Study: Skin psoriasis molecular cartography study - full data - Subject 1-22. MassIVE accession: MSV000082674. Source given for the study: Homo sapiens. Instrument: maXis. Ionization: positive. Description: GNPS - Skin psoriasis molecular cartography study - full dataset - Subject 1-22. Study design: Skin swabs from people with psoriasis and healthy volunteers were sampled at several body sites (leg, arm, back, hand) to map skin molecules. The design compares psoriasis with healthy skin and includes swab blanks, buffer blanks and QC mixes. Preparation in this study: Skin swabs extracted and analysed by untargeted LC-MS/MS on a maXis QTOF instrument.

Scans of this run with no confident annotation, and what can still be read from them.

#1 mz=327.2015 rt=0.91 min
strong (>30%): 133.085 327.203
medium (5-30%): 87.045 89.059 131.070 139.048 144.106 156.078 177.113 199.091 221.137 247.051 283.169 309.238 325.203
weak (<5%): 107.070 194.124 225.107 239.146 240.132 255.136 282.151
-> [M+H]+ of C14H30O8; best candidate, uncertain: heptaethylene glycol, OCCOCCOCCOCCOCCOCCOCCO. Likely class: Organooxygen compounds. Estimated probability 0.58.
Candidates for C14H30O8 [M+H]+, with the chance of each: heptaethylene glycol, OCCOCCOCCOCCOCCOCCOCCO, p=0.58 | CCOC(O)COCCOCCOCCOCCOCCO, p=0.03 | none of these, p=0.39

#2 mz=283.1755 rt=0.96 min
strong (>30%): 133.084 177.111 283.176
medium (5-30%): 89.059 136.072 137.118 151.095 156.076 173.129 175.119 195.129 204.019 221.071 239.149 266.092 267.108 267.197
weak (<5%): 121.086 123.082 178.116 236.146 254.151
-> Fragment formulas: 239.149 C10H23O6+, 177.111 C8H17O4+, 151.095 C6H15O4+, 89.059 C4H9O2+. Tentative composition C12H27O7+.

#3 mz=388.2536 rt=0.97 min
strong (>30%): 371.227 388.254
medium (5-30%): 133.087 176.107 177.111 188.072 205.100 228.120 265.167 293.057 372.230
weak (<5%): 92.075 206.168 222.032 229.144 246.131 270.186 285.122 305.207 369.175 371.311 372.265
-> Likely Octaethylene glycol, OCCOCCOCCOCCOCCOCCOCCOCCO (C16H34O9, [M+NH4]+). This scan alone may not settle the call. Estimated probability 0.73.
Candidates for C16H34O9 [M+NH4]+, with the chance of each: Octaethylene glycol, OCCOCCOCCOCCOCCOCCOCCOCCO, p=0.73 | none of these, p=0.27

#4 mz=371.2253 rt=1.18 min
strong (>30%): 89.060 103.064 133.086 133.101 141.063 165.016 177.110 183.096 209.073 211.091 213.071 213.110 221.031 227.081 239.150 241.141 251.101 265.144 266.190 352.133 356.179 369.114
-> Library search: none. No formula scored well. Low-mass fragments fit 133.101 C10H13+, 89.060 C4H9O2+. Often a marker: 89.060 (polyethylene glycol unit); isomers are possible.

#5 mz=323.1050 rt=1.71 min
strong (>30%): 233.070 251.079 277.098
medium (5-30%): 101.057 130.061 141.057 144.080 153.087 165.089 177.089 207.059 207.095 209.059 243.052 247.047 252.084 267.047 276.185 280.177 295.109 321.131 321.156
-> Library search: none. No formula scored well. Mass differences fit CO to 295.109, CH2O2 to 277.098. Low-mass fragments fit 144.080 C10H10N+.

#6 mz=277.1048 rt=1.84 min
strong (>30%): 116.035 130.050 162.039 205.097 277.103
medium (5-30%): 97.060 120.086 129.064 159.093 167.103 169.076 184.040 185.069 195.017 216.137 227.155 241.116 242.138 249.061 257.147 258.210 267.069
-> Tentative composition C10H22KO6+. This ion alone may not settle the call. Some main peaks are unassigned, so the spectrum may be mixed.

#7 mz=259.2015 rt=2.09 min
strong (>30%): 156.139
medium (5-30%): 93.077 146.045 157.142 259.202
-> Likely formula C13H26N2O3 ([M+H]+, ion C13H27N2O3+). This scan alone may not settle the call. Estimated probability 0.75.

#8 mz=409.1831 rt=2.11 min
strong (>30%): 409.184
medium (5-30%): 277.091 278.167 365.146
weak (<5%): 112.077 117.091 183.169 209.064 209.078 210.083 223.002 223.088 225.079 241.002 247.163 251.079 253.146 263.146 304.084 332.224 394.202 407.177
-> The ion is C16H34KO9+. This ion alone may not settle the call.
